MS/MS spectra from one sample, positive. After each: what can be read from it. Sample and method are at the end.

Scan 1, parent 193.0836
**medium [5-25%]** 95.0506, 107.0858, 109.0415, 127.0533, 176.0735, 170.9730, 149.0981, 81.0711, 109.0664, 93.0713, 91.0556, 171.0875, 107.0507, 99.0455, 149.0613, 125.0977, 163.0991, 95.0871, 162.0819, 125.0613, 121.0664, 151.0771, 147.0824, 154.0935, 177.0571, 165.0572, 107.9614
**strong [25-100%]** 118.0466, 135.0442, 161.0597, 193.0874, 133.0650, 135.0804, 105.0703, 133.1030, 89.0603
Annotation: Ion formula C9H14NaO3+; adduct and structure open. This ion alone may not settle the call. Some main peaks are unassigned, so the spectrum may be mixed. tR 1.0 min.

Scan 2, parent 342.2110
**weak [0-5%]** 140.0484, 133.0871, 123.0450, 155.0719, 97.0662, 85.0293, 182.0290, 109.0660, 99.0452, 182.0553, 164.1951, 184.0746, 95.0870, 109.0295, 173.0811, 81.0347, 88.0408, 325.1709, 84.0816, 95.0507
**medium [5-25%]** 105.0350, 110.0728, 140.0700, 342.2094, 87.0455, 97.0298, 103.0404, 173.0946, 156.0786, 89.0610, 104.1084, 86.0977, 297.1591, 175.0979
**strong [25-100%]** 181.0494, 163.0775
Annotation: C14H32NO8+; most likely C14H28O8 as [M+NH4]+. No structure assigned. A better scan would help confirm this. Estimated probability 0.72. tR 1.2 min.
Peaks:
  133.0871 = C6H13O3+
  181.0494 = C9H9O4+ (C5H23NO4 lost)
  342.2094 = C14H32NO8+ precursor

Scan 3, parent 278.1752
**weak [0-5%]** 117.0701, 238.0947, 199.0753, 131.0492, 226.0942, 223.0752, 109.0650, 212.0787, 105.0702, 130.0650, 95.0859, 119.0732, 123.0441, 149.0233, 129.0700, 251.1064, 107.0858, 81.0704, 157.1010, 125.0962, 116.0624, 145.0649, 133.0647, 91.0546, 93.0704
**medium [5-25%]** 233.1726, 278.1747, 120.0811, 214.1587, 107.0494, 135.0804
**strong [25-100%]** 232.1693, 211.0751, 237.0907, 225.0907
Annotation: C16H24NO3+; most likely C16H23NO3 as [M+H]+. No structure assigned. tR 3.1 min.

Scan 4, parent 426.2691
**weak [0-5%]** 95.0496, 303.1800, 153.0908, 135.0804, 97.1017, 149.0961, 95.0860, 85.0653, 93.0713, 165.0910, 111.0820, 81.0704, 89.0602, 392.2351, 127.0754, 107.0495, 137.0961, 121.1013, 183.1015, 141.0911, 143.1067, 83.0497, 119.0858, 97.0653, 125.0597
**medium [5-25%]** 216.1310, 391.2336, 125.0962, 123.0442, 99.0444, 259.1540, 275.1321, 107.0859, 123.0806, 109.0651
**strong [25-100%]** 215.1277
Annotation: Tentative composition C19H40NO9+. Estimated probability 0.77. tR 3.3 min.
Peaks:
  85.0653 = C5H9O+
  95.0496 = C6H7O+
  95.0860 = C7H11+
  97.1017 = C7H13+
  99.0444 = C5H7O2+
  107.0859 = C8H11+
  109.0651 = C7H9O+
  123.0442 = C7H7O2+
  135.0804 = C9H11O+
  149.0961 = C10H13O+
  153.0908 = C9H13O2+
  215.1277 = C11H19O4+
  391.2336 = C19H35O8+ (H2O + NH3 lost)

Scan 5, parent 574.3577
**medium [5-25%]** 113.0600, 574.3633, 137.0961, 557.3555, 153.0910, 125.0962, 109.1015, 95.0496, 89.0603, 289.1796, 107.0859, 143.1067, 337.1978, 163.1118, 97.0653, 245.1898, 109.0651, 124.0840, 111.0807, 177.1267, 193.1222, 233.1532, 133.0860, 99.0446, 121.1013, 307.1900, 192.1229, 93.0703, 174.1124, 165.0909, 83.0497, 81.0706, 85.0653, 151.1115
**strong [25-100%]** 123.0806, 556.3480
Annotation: C29H52NO10+; most likely C29H51NO10 as [M+H]+. No structure assigned. Estimated probability 0.83. tR 3.8 min.
Peaks:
  81.0706 = C6H9+
  83.0497 = C5H7O+
  85.0653 = C5H9O+
  89.0603 = C4H9O2+
  93.0703 = C7H9+
  95.0496 = C6H7O+
  97.0653 = C6H9O+
  99.0446 = C5H7O2+
  107.0859 = C8H11+
  109.0651 = C7H9O+
  109.1015 = C8H13+
  111.0807 = C7H11O+
  113.0600 = C6H9O2+
  121.1013 = C9H13+
  133.0860 = C6H13O3+
  137.0961 = C9H13O+
  143.1067 = C8H15O2+
  151.1115 = C10H15O+
  153.0910 = C9H13O2+
  163.1118 = C11H15O+
  165.0909 = C10H13O2+
  174.1124 = C8H16NO3+
  177.1267 = C12H17O+
  192.1229 = C8H18NO4+
  193.1222 = C12H17O2+
  233.1532 = C15H21O2+
  245.1898 = C17H25O+
  289.1796 = C18H25O3+
  307.1900 = C18H27O4+
  556.3480 = C29H50NO9+ (H2O lost)
  557.3555 = C29H51NO9+•
  574.3633 = C29H52NO10+ precursor

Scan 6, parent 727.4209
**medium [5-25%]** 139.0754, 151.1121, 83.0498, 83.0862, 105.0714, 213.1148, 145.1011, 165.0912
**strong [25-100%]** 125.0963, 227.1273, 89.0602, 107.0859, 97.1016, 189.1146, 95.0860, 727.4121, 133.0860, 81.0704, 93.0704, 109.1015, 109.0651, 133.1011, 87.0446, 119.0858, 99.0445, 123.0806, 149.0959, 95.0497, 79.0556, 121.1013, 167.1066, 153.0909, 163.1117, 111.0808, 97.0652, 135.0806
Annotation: By mass alone: 163.1117 C11H15O+, 151.1121 C10H15O+, 145.1011 C11H13+, 135.0806 C9H11O+, 133.1011 C10H13+, 133.0860 C6H13O3+, 121.1013 C9H13+, 119.0858 C9H11+, 111.0808 C7H11O+, 109.1015 C8H13+, 109.0651 C7H9O+, 107.0859 C8H11+, 99.0445 C5H7O2+, 97.1016 C7H13+, 97.0652 C6H9O+, 95.0860 C7H11+, 95.0497 C6H7O+, 93.0704 C7H9+, 89.0602 C4H9O2+, 87.0446 C4H7O2+, 83.0862 C6H11+, 83.0498 C5H7O+, 81.0704 C6H9+. Commonly read as 133.0860 (polyethylene glycol unit), 89.0602 (polyethylene glycol unit), though other structures fit. tR 5.0 min.

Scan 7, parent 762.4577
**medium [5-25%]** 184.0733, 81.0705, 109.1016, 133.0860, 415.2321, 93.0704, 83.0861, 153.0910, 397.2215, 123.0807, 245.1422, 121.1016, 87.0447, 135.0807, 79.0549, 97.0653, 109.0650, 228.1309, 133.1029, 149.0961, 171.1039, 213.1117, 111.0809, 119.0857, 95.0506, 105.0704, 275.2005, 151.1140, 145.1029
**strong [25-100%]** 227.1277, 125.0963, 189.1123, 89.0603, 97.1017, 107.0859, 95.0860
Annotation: By mass alone: 149.0961 C10H13O+, 135.0807 C9H11O+, 133.0860 C6H13O3+, 121.1016 C9H13+, 119.0857 C9H11+, 111.0809 C7H11O+, 109.1016 C8H13+, 109.0650 C7H9O+, 107.0859 C8H11+, 105.0704 C8H9+, 97.1017 C7H13+, 97.0653 C6H9O+, 95.0860 C7H11+, 93.0704 C7H9+, 89.0603 C4H9O2+, 87.0447 C4H7O2+, 83.0861 C6H11+, 81.0705 C6H9+, 79.0549 C6H7+. Commonly read as 133.0860 (polyethylene glycol unit), 89.0603 (polyethylene glycol unit), though other structures fit. tR 5.0 min.

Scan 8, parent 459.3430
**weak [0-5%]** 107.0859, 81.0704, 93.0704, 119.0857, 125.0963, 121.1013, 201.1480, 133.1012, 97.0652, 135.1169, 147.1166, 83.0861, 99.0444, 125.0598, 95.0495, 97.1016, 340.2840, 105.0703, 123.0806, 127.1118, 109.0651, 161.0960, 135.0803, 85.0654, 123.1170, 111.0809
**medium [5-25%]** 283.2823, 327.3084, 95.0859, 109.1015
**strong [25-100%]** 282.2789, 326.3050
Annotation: Ranked ion formulas (unconfirmed): C24H47N2O6+ (score 0.46, explains 85%). By mass alone: 109.1015 C8H13+, 95.0859 C7H11+. tR 5.1 min.

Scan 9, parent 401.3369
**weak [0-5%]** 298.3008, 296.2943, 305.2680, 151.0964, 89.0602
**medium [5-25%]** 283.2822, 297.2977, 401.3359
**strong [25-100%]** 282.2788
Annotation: [M+H]+ of C22H44N2O4; a weak lead is CCCCCCCCCCCCCCCC(=O)NCCN(CCO)CC(=O)O or something close to it. Likely class: Carboxylic acids and derivatives. Estimated probability 0.62. tR 5.1 min.
Chance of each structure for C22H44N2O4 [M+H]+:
  62% CCCCCCCCCCCCCCCC(=O)NCCN(CCO)CC(=O)O
  38% other
Peaks:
  282.2788 = C18H36NO+ (C4H9NO3 lost)
  401.3359 = C22H45N2O4+ precursor

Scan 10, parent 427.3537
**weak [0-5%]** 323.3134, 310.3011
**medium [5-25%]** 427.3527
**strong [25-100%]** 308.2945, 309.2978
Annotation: [M+H]+ of C24H46N2O4; a weak lead is CCCCCCCCC=CCCCCCCCC(=O)NCCN(CCO)CC(=O)O or something close to it. Likely class: Carboxylic acids and derivatives. Estimated probability 0.68. tR 5.2 min.
Chance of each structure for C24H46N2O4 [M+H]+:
  68% CCCCCCCCC=CCCCCCCCC(=O)NCCN(CCO)CC(=O)O
  3% CCCCCCCCC=CCCCCCCCC(=O)NCC[N+]([O-])(CC)CC(=O)O (in silico)
  29% other
Peaks:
  308.2945 = C20H38NO+ (C4H9NO3 lost)
  427.3527 = C24H47N2O4+ precursor

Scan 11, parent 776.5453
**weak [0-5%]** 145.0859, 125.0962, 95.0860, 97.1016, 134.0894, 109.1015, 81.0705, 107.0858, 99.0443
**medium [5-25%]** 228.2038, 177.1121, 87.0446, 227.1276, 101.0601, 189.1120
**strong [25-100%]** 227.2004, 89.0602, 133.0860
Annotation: Tentative composition C38H79O15+. What was isolated is the M+1 isotope of that ion. Estimated probability 0.72. tR 5.2 min.

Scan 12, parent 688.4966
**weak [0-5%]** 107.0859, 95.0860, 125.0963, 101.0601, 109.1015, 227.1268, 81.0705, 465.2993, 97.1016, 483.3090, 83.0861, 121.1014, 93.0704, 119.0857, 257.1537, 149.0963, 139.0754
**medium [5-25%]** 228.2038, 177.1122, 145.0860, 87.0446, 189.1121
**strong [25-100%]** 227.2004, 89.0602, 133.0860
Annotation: Tentative composition C37H70NO10+. The call may need more than this one scan. Estimated probability 0.52. tR 5.2 min.
Peaks:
  87.0446 = C4H7O2+
  95.0860 = C7H11+
  101.0601 = C5H9O2+
  107.0859 = C8H11+
  145.0860 = C7H13O3+
  189.1121 = C9H17O4+
  227.2004 = C14H27O2+

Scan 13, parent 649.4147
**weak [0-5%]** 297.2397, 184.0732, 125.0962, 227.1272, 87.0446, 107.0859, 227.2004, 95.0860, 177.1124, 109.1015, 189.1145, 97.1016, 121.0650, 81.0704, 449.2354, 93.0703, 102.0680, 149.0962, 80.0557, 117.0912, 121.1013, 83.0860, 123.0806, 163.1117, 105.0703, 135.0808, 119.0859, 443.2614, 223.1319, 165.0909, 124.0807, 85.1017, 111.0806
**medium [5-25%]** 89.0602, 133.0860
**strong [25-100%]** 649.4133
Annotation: By mass alone: 163.1117 C11H15O+, 149.0962 C10H13O+, 135.0808 C9H11O+, 133.0860 C6H13O3+, 121.1013 C9H13+, 121.0650 C8H9O+, 119.0859 C9H11+, 117.0912 C6H13O2+, 111.0806 C7H11O+, 109.1015 C8H13+, 107.0859 C8H11+, 105.0703 C8H9+, 97.1016 C7H13+, 95.0860 C7H11+, 93.0703 C7H9+, 89.0602 C4H9O2+, 87.0446 C4H7O2+, 85.1017 C6H13+, 83.0860 C6H11+, 81.0704 C6H9+. Commonly read as 133.0860 (polyethylene glycol unit), 89.0602 (polyethylene glycol unit), though other structures fit. tR 5.2 min.

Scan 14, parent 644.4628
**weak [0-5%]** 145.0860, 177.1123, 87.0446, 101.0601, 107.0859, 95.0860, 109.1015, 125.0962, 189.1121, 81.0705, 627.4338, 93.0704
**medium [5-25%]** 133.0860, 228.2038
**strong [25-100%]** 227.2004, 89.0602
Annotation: Ranked ion formulas (unconfirmed): C35H67NO7P+ (score 0.26, explains 89%). By mass alone: 133.0860 C6H13O3+, 89.0602 C4H9O2+. Commonly read as 133.0860 (polyethylene glycol unit), 89.0602 (polyethylene glycol unit), though other structures fit. tR 5.3 min.

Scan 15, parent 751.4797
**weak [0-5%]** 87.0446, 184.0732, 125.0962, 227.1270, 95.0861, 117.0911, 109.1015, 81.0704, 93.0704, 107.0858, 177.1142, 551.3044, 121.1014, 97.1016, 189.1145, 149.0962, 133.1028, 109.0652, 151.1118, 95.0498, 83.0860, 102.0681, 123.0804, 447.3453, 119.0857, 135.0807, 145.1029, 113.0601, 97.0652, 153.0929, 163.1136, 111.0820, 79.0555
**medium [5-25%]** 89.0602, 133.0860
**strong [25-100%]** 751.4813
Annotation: By mass alone: 151.1118 C10H15O+, 149.0962 C10H13O+, 135.0807 C9H11O+, 133.0860 C6H13O3+, 121.1014 C9H13+, 119.0857 C9H11+, 117.0911 C6H13O2+, 113.0601 C6H9O2+, 109.1015 C8H13+, 109.0652 C7H9O+, 107.0858 C8H11+, 97.1016 C7H13+, 97.0652 C6H9O+, 95.0861 C7H11+, 95.0498 C6H7O+, 93.0704 C7H9+, 89.0602 C4H9O2+, 87.0446 C4H7O2+, 83.0860 C6H11+, 81.0704 C6H9+. Commonly read as 133.0860 (polyethylene glycol unit), 89.0602 (polyethylene glycol unit), though other structures fit. tR 5.4 min.

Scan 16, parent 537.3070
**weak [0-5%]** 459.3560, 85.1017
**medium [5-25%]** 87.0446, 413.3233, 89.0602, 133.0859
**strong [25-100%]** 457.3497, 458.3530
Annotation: [M+Na]+ of C24H50O9S; probably CCCCCCCCCCCCCCOCCOCCOCCOCCOCCOS(=O)(=O)O or a near isomer. Likely class: Organic sulfuric acids and derivatives. Estimated probability 0.72. tR 6.0 min.
Chance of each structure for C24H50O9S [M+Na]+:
  72% CCCCCCCCCCCCCCOCCOCCOCCOCCOCCOS(=O)(=O)O
  28% other
Peaks:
  87.0446 = C4H7O2+
  89.0602 = C4H9O2+
  133.0859 = C6H13O3+
  413.3233 = C22H46NaO5+ (C2H4O4S lost)
  457.3497 = C24H50NaO6+ (SO3 lost)

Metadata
Listed for the study as a whole: Homo sapiens, environmental samples
Acquired on: Orbitrap (Q-Exactive)
Study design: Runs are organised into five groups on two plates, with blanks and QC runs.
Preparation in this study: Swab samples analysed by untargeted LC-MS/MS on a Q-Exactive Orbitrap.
Run details: material: swab
